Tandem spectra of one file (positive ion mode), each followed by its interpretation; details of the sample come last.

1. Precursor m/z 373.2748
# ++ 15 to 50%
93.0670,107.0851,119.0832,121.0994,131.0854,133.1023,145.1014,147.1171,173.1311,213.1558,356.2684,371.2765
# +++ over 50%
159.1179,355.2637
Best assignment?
Composition C24H37O3+; not identified further. Observed at 3.5 min.

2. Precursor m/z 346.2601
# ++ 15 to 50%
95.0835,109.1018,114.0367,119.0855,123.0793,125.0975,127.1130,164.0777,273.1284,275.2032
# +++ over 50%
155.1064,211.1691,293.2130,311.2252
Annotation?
Ion formula probably C18H36NO5+. Observed at 3.3 min.

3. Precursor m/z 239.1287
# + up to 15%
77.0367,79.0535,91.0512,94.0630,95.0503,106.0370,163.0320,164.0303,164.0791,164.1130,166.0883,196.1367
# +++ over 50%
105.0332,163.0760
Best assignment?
Ion C13H19O4+, likely [M+H]+ of C13H18O4; structure open. Likely class: Benzene and substituted derivatives. A better scan would help confirm this. (p = 0.93). Observed at 3.5 min.
Candidates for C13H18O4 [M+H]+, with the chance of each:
- 17% 1-(2-hydroxypropoxy)propan-2-yl benzoate, CC(O)COCC(C)OC(=O)c1ccccc1
- 8% 1-(1-hydroxypropan-2-yloxy)propan-2-yl benzoate, CC(CO)OCC(C)OC(=O)c1ccccc1
- 8% 2-(2-hydroxypropoxy)propyl benzoate, CC(O)COC(C)COC(=O)c1ccccc1
- 5% 3-(3-hydroxypropoxy)propyl benzoate, O=C(OCCCOCCCO)c1ccccc1
- 4% 2-(1-hydroxypropan-2-yloxy)propyl benzoate, CC(CO)OC(C)COC(=O)c1ccccc1
- 58% other
Annotated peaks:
- 105.0332: C7H5O+ loss of C6H14O3
- 163.0760: C10H11O2+ loss of C3H8O2

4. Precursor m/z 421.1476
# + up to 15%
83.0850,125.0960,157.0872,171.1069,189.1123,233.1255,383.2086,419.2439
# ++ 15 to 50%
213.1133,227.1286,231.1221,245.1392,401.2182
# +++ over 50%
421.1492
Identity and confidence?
Ion C19H26NaO9+, likely [M+Na]+ of C19H26O9; structure open. Likely class: Benzene and substituted derivatives. Another ion of the same compound would help confirm this. (p = 0.82). Observed at 3.4 min.
Annotated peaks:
- 83.0850: C6H11+
- 125.0960: C8H13O+
- 189.1123: C9H17O4+
- 213.1133: C11H17O4+
- 227.1286: C12H19O4+ loss of C7H7NaO5
- 231.1221: C11H19O5+ loss of C8H7NaO4
- 245.1392: C12H21O5+ loss of C7H5NaO4
- 421.1492: C19H26NaO9+ (precursor)

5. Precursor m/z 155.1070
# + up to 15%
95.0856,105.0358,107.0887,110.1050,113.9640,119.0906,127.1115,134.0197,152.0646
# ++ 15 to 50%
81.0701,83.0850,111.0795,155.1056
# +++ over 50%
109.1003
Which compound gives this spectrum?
Composition C9H15O2+; not identified further. Observed at 3.2 min.

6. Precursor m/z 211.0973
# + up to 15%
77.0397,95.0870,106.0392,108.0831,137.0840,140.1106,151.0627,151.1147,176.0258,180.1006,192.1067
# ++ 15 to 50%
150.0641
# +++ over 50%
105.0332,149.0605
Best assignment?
Tentatively 2-(2-Hydroxyethoxy)ethyl benzoate, O=C(OCCOCCO)c1ccccc1 (C11H14O4, [M+H]+). Likely class: Benzene and substituted derivatives. A better scan would help confirm this. (p = 0.60). Observed at 3.2 min.
Candidates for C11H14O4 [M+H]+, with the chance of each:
- 60% 2-(2-Hydroxyethoxy)ethyl benzoate, O=C(OCCOCCO)c1ccccc1
- 40% other
Annotated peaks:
- 105.0332: C7H5O+ loss of C4H10O3
- 149.0605: C9H9O2+ loss of C2H6O2

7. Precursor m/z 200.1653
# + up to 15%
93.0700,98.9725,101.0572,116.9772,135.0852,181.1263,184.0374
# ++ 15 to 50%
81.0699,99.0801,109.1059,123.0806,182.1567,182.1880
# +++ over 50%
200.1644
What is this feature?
Composition C11H22NO2+; not identified further. Observed at 3.3 min.

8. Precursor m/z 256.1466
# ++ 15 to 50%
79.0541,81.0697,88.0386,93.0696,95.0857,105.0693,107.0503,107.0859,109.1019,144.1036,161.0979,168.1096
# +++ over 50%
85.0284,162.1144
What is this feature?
Fragments with one fitting formula: 109.1019 C8H13+, 107.0859 C8H11+, 105.0693 C8H9+, 95.0857 C7H11+, 93.0696 C7H9+, 81.0697 C6H9+, 79.0541 C6H7+. No formula scored well. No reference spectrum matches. Observed at 3.2 min.

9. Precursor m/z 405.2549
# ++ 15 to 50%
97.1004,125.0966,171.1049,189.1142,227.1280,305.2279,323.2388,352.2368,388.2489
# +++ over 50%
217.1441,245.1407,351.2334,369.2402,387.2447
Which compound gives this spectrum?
Neutral losses: H2O to 387.2447. Fragments with one fitting formula: 125.0966 C8H13O+. No formula scored well. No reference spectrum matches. Observed at 3.5 min.

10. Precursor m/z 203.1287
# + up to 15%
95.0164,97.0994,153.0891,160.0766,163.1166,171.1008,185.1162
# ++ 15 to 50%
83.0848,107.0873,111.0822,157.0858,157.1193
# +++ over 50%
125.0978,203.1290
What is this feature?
Composition C10H19O4+; not identified further. Observed at 3.4 min.

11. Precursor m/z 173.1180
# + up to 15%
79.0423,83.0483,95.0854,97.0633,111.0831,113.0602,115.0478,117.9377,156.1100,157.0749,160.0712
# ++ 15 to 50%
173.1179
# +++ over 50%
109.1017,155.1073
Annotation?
Ion C9H17O3+, likely [M+H]+ of C9H16O3; structure open. A better scan would help confirm this. (p = 0.88). Observed at 3.1 min.
Annotated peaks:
- 83.0483: C5H7O+ loss of C4H10O2
- 95.0854: C7H11+ loss of C2H6O3
- 109.1017: C8H13+ loss of CH2O2 + H2O
- 113.0602: C6H9O2+ loss of C3H8O
- 155.1073: C9H15O2+ loss of H2O
- 173.1179: C9H17O3+ (precursor)

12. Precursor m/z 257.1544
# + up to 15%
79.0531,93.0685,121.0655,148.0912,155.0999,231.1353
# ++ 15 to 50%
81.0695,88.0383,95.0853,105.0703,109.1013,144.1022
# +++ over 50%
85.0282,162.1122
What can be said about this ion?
Ion formula probably C17H21O2+. A better scan would help confirm this. (p = 0.90). Observed at 3.4 min.
Annotated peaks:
- 81.0695: C6H9+ loss of C11H12O2
- 85.0282: C4H5O2+ loss of C13H16
- 95.0853: C7H11+ loss of C10H10O2
- 105.0703: C8H9+ loss of C9H12O2
- 109.1013: C8H13+ loss of C9H8O2
- 121.0655: C8H9O+ loss of C9H12O

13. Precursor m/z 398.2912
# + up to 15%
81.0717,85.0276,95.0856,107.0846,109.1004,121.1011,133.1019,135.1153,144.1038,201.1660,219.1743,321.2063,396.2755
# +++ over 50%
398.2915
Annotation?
Ion formula probably C22H40NO5+. A better scan would help confirm this. (p = 0.82). Observed at 3.2 min.
Annotated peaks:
- 85.0276: C4H5O2+
- 95.0856: C7H11+
- 109.1004: C8H13+
- 121.1011: C9H13+
- 133.1019: C10H13+
- 219.1743: C15H23O+ loss of C7H17NO4
- 321.2063: C19H29O4+ loss of C3H11NO
- 398.2915: C22H40NO5+ (precursor)

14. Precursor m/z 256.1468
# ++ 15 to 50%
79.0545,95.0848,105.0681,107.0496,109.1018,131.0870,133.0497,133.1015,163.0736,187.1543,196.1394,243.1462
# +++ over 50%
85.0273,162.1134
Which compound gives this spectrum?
Fragments with one fitting formula: 133.1015 C10H13+, 109.1018 C8H13+, 107.0496 C7H7O+, 79.0545 C6H7+. No formula scored well. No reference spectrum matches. Observed at 3.2 min.

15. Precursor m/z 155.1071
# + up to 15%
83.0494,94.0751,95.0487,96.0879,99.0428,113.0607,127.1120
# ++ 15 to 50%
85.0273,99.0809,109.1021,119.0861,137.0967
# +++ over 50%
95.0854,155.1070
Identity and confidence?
Ion C9H15O2+, likely [M+H]+ of C9H14O2; structure open. (p = 0.90). Observed at 3.4 min.
Candidates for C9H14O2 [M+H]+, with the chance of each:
- 14% 5-pent-1-enyloxolan-2-one, CCCC=CC1CCC(=O)O1
- 4% 5-(3-methylbut-1-enyl)oxolan-2-one, CC(C)C=CC1CCC(=O)O1
- 82% other
Annotated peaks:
- 83.0494: C5H7O+ loss of C4H8O
- 95.0487: C6H7O+ loss of C3H8O
- 95.0854: C7H11+ loss of C2H4O2
- 99.0809: C6H11O+ loss of C3H4O
- 109.1021: C8H13+ loss of CH2O2
- 113.0607: C6H9O2+ loss of C3H6
- 119.0861: C9H11+ loss of 2 H2O
- 127.1120: C8H15O+ loss of CO
- 137.0967: C9H13O+ loss of H2O
- 155.1070: C9H15O2+ (precursor)

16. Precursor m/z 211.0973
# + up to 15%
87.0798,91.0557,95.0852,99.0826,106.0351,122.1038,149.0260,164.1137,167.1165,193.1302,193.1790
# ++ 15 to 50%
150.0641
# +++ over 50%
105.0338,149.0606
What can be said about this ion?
Ion C11H15O4+, likely [M+H]+ of C11H14O4; structure open. A better scan would help confirm this. (p = 0.84). Observed at 3.3 min.
Candidates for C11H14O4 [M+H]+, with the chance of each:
- 31% 2-(2-Hydroxyethoxy)ethyl benzoate, O=C(OCCOCCO)c1ccccc1
- 14% 2-(methoxymethoxy)ethyl benzoate, COCOCCOC(=O)c1ccccc1
- 55% other
Annotated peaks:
- 105.0338: C7H5O+ loss of C4H10O3
- 149.0606: C9H9O2+ loss of C2H6O2

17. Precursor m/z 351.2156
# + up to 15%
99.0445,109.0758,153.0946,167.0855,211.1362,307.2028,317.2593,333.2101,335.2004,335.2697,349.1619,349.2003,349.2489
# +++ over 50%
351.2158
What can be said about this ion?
Ion formula probably C18H32NaO5+. A better scan would help confirm this. Observed at 3.3 min.

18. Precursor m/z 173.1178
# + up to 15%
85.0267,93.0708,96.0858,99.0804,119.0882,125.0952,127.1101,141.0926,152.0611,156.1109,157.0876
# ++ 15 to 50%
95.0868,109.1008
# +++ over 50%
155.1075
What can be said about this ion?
Ion C9H17O3+, likely [M+H]+ of C9H16O3; structure open. A better scan would help confirm this. (p = 0.86). Observed at 3.4 min.
Annotated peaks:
- 93.0708: C7H9+ loss of C2H8O3
- 109.1008: C8H13+ loss of CH2O2 + H2O
- 155.1075: C9H15O2+ loss of H2O

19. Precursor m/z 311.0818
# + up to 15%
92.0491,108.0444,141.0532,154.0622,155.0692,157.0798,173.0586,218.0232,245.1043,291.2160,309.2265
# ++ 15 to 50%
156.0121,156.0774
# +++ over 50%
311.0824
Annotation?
Likely Sulfadimethoxine, COc1cc(NS(=O)(=O)c2ccc(N)cc2)nc(OC)n1 (C12H14N4O4S, [M+H]+). Likely class: Benzene and substituted derivatives. (p = 0.79). Observed at 3.2 min.
Candidates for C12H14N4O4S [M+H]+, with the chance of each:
- 79% Sulfadimethoxine, COc1cc(NS(=O)(=O)c2ccc(N)cc2)nc(OC)n1
- 9% sulphamoprine, COc1cc(OC)nc(NS(=O)(=O)c2ccc(N)cc2)n1
- 5% Sulfadoxine, COc1ncnc(NS(=O)(=O)c2ccc(N)cc2)c1OC
- 7% other
Annotated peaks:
- 92.0491: C6H6N+ from *c1ccc(N)cc1
- 108.0444: C6H6NO+
- 154.0622: C6H8N3O2+ from *Nc1cc(OC)nc(OC)n1
- 156.0121: C6H6NO2S+ from *S(=O)(=O)c1ccc(N)cc1
- 156.0774: C6H10N3O2+ from *Nc1cc(OC)nc(OC)n1
- 218.0232: C6H8N3O4S+ from *S(=O)(=O)Nc1cc(OC)nc(OC)n1
- 245.1043: C12H13N4O2+ loss of H2O2S
- 311.0824: C12H15N4O4S+ (precursor)

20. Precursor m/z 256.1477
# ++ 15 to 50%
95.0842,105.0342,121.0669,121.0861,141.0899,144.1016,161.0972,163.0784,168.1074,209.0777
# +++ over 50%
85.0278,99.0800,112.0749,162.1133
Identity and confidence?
No formula scored well. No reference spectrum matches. Observed at 3.3 min.

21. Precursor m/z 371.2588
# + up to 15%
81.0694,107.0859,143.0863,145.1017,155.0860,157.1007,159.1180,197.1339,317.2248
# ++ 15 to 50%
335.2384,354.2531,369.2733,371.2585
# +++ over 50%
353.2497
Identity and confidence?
Composition C24H35O3+; not identified further. Observed at 3.3 min.

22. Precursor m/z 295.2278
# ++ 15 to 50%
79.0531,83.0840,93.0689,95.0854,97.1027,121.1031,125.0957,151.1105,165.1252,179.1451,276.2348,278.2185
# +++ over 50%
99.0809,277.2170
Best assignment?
Composition C18H31O3+; not identified further. Observed at 3.5 min.

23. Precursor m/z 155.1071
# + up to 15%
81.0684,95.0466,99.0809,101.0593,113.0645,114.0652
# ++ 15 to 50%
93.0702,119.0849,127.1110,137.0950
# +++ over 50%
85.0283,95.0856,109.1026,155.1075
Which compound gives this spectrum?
Ion C9H15O2+, likely [M+H]+ of C9H14O2; structure open. Likely class: Lactones. A better scan would help confirm this. (p = 0.92). Observed at 3.3 min.
Candidates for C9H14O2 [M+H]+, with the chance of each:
- 30% Octahydrocoumarin, trans-(-)-, O=C1CCC2CCCCC2O1
- 16% 5-pent-1-enyloxolan-2-one, CCCC=CC1CCC(=O)O1
- 4% 5-(3-methylbut-1-enyl)oxolan-2-one, CC(C)C=CC1CCC(=O)O1
- 3% 5-(2,2-dimethylcyclopropyl)oxolan-2-one, CC1(C)CC1C1CCC(=O)O1
- 47% other
Annotated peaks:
- 85.0283: C4H5O2+ loss of C5H10
- 93.0702: C7H9+ loss of C2H6O2
- 95.0856: C7H11+ loss of C2H4O2
- 99.0809: C6H11O+ loss of C3H4O
- 101.0593: C5H9O2+ loss of C4H6
- 119.0849: C9H11+ loss of 2 H2O
- 127.1110: C8H15O+ loss of CO
- 155.1075: C9H15O2+ (precursor)

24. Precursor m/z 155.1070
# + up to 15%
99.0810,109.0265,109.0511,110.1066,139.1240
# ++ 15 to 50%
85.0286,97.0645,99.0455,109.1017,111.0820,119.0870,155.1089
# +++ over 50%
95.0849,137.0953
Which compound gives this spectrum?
Ion C9H15O2+, likely [M+H]+ of C9H14O2; structure open. A better scan would help confirm this. (p = 0.86). Observed at 3.2 min.
Candidates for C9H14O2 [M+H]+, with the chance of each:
- 13% 5-pent-1-enyloxolan-2-one, CCCC=CC1CCC(=O)O1
- 4% 5-(3-methylbut-1-enyl)oxolan-2-one, CC(C)C=CC1CCC(=O)O1
- 83% other
Annotated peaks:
- 85.0286: C4H5O2+ loss of C5H10
- 95.0849: C7H11+ loss of C2H4O2
- 97.0645: C6H9O+ loss of C3H6O
- 99.0810: C6H11O+ loss of C3H4O
- 109.1017: C8H13+ loss of CH2O2
- 137.0953: C9H13O+ loss of H2O

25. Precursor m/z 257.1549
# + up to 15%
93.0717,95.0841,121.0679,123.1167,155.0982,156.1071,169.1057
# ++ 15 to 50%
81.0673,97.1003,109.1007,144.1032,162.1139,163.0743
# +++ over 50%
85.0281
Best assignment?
Ion formula probably C17H21O2+. A better scan would help confirm this. Observed at 3.3 min.

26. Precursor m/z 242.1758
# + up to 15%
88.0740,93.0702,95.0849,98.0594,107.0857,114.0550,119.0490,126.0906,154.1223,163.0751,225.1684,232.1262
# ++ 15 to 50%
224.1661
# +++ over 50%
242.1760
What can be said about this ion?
Ion C13H24NO3+, likely [M+H]+ of C13H23NO3; structure open. Observed at 3.3 min.

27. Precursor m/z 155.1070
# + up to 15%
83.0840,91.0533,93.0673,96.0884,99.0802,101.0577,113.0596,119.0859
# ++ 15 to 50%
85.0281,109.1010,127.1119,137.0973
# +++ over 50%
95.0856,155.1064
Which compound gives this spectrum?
Ion C9H15O2+, likely [M+H]+ of C9H14O2; structure open. A better scan would help confirm this. (p = 0.93). Observed at 3.4 min.
Annotated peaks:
- 85.0281: C4H5O2+ loss of C5H10
- 91.0533: C7H7+ loss of C2H8O2
- 95.0856: C7H11+ loss of C2H4O2
- 99.0802: C6H11O+ loss of C3H4O
- 109.1010: C8H13+ loss of CH2O2
- 113.0596: C6H9O2+ loss of C3H6
- 119.0859: C9H11+ loss of 2 H2O
- 127.1119: C8H15O+ loss of CO
- 155.1064: C9H15O2+ (precursor)

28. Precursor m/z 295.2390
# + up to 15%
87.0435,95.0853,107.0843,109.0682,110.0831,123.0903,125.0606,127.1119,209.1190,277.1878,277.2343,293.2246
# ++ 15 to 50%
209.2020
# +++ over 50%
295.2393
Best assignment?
Ion C17H31N2O2+, likely [M+H]+ of C17H30N2O2; structure open. (p = 0.72). Observed at 3.4 min.
Annotated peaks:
- 87.0435: C4H7O2+
- 95.0853: C7H11+
- 125.0606: C7H9O2+ loss of C10H22N2
- 127.1119: C8H15O+ loss of C9H16N2O
- 209.2020: C13H25N2+ loss of C4H6O2
- 295.2393: C17H31N2O2+ (precursor)

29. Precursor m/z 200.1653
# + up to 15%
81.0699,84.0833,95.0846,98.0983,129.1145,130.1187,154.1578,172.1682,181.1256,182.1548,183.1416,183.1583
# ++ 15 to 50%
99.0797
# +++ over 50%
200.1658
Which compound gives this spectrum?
Ion C11H22NO2+, likely [M+H]+ of C11H21NO2; structure open. Observed at 3.2 min.

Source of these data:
Organism or sample type: Homo sapiens
Acquired on: maXis
Material: stool
Extract: 90% ethanol
Clinical group: rotavirus vaccine non-responder
Cesarean delivery: No
Treatment: antibiotic use: <6 months
Data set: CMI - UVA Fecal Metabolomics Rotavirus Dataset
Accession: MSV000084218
